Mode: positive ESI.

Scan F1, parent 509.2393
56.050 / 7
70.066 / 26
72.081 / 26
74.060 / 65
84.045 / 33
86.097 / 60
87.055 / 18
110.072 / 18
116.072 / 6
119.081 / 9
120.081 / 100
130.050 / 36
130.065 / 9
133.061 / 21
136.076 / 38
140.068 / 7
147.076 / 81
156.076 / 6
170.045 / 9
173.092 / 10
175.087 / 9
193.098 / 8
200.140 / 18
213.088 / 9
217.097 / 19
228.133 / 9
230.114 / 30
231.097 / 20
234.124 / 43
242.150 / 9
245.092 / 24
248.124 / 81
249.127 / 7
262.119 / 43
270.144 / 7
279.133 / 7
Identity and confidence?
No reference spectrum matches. No formula scored well. Low-mass fragments fit 173.092 C7H13N2O3+, 156.076 C6H10N3O2+, 147.076 C5H11N2O3+, 130.065 C9H8N+, 130.050 C5H8NO3+, 119.081 C4H11N2O2+, 87.055 C3H7N2O+, 86.097 C5H12N+, 84.045 C4H6NO+, 74.060 C3H8NO+, 72.081 C4H10N+, 70.066 C4H8N+, 56.050 C3H6N+. RT = 0.7 min

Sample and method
Organism: Mus musculus
Acquired on: Q Exactive
Material: feces
Method: C18 UHPLC, Q Exactive, positive mode
Strain: C57BL/6N
Data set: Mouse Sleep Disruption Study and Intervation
